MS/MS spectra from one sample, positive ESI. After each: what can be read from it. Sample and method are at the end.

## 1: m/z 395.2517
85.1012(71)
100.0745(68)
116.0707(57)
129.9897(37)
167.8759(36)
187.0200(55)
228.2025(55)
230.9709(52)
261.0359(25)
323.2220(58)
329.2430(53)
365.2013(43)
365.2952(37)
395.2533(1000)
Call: No annotation. RT = 20.0 min

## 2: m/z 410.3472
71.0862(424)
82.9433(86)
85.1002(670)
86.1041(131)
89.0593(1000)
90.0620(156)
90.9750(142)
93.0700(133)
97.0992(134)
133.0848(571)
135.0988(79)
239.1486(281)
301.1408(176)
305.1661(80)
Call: C21H48NO6+; most likely C21H44O6 as [M+NH4]+. No structure assigned. RT = 20.0 min

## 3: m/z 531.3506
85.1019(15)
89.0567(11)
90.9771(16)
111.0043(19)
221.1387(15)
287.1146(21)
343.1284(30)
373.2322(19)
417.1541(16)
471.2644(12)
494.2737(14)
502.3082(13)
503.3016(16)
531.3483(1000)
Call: Tentative composition C26H52NaO9+. This ion alone may not settle the call. RT = 20.2 min

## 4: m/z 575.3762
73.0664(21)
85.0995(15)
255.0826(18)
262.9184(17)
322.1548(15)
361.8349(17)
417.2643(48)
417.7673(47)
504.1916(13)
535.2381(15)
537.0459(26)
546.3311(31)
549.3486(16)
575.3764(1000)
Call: Tentative composition C28H56NaO10+. This ion alone may not settle the call. RT = 20.2 min

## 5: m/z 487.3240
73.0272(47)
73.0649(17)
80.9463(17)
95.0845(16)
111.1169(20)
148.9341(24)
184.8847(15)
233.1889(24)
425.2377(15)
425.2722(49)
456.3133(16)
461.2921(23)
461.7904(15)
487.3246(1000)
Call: Unassigned. RT = 20.2 min

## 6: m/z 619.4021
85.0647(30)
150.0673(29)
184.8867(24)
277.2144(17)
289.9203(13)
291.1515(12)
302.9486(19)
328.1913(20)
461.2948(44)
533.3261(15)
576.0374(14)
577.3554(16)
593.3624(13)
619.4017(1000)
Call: Tentative composition C30H60NaO11+. This ion alone may not settle the call. RT = 20.2 min

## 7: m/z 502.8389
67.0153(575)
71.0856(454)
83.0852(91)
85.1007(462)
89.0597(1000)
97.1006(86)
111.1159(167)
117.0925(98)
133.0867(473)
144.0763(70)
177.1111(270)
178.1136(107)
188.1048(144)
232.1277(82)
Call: No confident match or formula. RT = 20.3 min

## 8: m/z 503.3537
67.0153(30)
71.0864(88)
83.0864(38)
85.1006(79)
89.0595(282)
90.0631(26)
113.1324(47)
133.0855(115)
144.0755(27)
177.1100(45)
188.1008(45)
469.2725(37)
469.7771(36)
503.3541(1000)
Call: No confident match or formula. RT = 20.3 min

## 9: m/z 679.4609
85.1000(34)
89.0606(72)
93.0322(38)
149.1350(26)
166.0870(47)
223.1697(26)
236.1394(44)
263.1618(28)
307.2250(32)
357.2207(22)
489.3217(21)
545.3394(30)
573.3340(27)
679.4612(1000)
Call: Unknown. RT = 20.5 min

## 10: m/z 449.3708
85.1003(113) C6H13+
90.9757(252)
109.1012(140) C8H13+
126.0520(442) C4H9NNaO2+
146.9110(85)
158.9625(138)
222.0179(70)
324.3258(161) C21H42NO+
346.3096(209)
347.3110(136)
391.3645(369) C23H48N2NaO+ (loss of C2H2O2)
392.3633(162)
404.3099(88)
449.3726(1000) precursor
Call: Tentative composition C25H50N2NaO3+. Estimated probability 0.57. RT = 20.6 min.
Candidates for C25H50N2O3 [M+Na]+, with the chance of each: 20% carboxymethyl-dimethyl-[3-(octadecanoylamino)propyl]azanium, CCCCCCCCCCCCCCCCCC(=O)NCCC[N+](C)(C)CC(=O)[O-] | 8% CC(C)CCCCCCCCCCCCCCC(=O)NCCC[N+](C)(C)CC(=O)[O-] | 72% other

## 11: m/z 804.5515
86.0960(25) C5H12N+
95.0858(22) C7H11+
109.0997(23)
146.9800(25)
457.3204(30)
487.2421(17) C22H41NaO8P+
599.5038(18)
621.4844(109)
622.4850(72)
737.4962(19)
745.4736(198) C41H71NaO8P+ (loss of C3H9N)
746.4767(95)
747.4813(18)
804.5503(1000) precursor
Call: Tentative composition C44H80NNaO8P+. Estimated probability 0.89. RT = 20.7 min

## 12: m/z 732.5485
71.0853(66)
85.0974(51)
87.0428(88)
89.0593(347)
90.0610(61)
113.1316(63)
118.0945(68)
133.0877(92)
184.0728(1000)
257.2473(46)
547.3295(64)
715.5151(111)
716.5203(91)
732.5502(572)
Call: No annotation. RT = 20.9 min

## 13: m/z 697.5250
69.0678(48)
87.0971(44)
146.9798(73)
157.1445(69)
288.9212(92)
297.1599(65)
307.1840(62)
514.4584(202) C32H61NNaO2+
515.3721(40)
638.4505(478) C34H66NNaO6P+ (loss of C3H9N)
639.4548(198)
640.4553(41)
687.2214(81)
697.5228(1000) precursor
Call: Likely the lipid SM 32:1;O2 (C37H75N2O6P, [M+Na]+). Estimated probability 0.74. RT = 20.9 min

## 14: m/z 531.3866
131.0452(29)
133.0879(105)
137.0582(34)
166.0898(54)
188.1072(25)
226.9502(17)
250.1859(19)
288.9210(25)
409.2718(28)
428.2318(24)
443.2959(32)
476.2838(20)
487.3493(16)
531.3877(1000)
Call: Tentative composition C27H56NaO8+. This scan alone may not settle the call. RT = 20.9 min

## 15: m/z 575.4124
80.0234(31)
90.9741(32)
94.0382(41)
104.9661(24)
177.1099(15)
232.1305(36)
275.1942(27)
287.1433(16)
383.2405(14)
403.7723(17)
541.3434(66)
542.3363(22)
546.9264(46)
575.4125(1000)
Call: Tentative composition C29H60NaO9+. This ion alone may not settle the call. RT = 21.0 min

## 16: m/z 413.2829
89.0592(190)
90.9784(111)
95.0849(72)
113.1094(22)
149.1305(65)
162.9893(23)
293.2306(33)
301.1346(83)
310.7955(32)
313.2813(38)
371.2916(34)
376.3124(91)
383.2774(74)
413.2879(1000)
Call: Not annotated. RT = 21.1 min

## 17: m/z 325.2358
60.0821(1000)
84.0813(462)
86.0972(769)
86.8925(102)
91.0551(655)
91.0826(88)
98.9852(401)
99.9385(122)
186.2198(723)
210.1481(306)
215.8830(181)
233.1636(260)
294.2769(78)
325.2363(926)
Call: Unknown. RT = 21.1 min

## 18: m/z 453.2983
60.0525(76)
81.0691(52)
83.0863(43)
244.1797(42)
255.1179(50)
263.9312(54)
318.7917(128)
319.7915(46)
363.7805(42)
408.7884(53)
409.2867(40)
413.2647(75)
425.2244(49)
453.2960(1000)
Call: No annotation. RT = 21.3 min

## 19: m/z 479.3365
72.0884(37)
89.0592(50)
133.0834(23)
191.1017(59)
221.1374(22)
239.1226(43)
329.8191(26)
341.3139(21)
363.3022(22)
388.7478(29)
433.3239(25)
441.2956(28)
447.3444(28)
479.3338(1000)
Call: Unassigned. RT = 21.4 min

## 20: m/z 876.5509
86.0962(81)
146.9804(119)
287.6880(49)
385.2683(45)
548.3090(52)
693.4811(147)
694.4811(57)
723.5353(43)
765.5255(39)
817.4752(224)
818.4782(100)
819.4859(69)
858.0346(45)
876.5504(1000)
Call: C50H80NNaO8P+; most likely C50H80NO8P as [M+Na]+. No structure assigned. RT = 21.5 min

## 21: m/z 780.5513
86.0964(111) C5H12N+
146.9811(114) C2H5NaO4P+
184.0738(87)
575.5043(34)
597.4854(59)
598.4894(24)
599.5013(44)
600.5091(28)
721.4758(138) C39H71NaO8P+ (loss of C3H9N)
722.4813(54)
723.4938(167) C39H73NaO8P+ (loss of C3H7N)
724.4954(67)
770.0621(25)
780.5502(1000) precursor
Call: Tentatively the lipid PC 34:2 (C42H80NO8P, [M+Na]+). Estimated probability 0.59. RT = 21.6 min

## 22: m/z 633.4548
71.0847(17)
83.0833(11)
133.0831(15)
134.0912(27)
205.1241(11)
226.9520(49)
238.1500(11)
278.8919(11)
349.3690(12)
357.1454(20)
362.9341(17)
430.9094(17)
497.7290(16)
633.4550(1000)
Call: Tentative composition C32H66NaO10+. This ion alone may not settle the call. RT = 21.7 min

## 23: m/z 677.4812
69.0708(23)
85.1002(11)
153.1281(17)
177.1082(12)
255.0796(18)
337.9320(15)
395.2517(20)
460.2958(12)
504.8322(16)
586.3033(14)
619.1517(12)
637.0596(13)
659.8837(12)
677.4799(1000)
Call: Tentative composition C34H70NaO11+. This ion alone may not settle the call. RT = 21.7 min

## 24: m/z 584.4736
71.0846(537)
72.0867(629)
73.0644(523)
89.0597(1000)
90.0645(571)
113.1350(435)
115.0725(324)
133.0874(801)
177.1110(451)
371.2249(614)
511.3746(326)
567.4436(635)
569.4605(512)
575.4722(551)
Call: C30H66NO9+; most likely C30H62O9 as [M+NH4]+. No structure assigned. RT = 21.8 min

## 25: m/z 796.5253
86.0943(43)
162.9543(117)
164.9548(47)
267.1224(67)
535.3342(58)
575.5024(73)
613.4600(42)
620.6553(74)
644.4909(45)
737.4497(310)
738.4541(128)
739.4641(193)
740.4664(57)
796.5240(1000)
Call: Losses from the precursor: C3H9N to 737.4497. RT = 21.8 min

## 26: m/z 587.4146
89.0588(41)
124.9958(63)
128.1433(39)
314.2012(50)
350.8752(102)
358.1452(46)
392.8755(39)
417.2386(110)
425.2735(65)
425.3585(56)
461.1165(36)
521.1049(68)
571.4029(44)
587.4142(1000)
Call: No annotation. RT = 22.0 min

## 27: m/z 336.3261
67.0538(403) C5H7+
69.0699(1000) C5H9+
81.0693(344) C6H9+
83.0873(431)
89.0587(157)
95.0854(356) C7H11+
109.1020(505) C8H13+
110.1038(265)
121.1019(192) C9H13+
135.1181(196)
137.1313(165)
167.1392(185)
320.3024(220)
320.8789(187)
Call: Tentative composition C22H42NO+. Estimated probability 0.84. RT = 22.4 min

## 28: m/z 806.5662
86.0971(50) C5H12N+
184.0737(460) C5H15NO4P+
218.9174(32)
299.2581(27) C18H35O3+
408.9178(41)
421.2512(35)
574.7537(28)
590.4205(43) C31H61NO7P+
642.3085(31)
747.4896(142)
748.4941(27)
790.7759(47)
792.7980(49)
806.5648(1000) precursor
Call: C46H81NO8P+; most likely C46H80NO8P as [M+H]+. No structure assigned. Class: Glycerophospholipids. Estimated probability 0.80. RT = 22.4 min

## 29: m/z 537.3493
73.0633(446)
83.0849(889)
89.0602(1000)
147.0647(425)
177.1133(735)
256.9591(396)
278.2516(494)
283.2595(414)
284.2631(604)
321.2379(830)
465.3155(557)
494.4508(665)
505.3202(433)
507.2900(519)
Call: No annotation. RT = 22.4 min

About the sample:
Organism or sample type: Homo sapiens
Acquired on: 6540 Q-TOF LC/MS
Material: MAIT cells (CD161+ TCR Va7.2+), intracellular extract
Time: 16 h
Treatment: IL-12/IL-18 cytokines
Project: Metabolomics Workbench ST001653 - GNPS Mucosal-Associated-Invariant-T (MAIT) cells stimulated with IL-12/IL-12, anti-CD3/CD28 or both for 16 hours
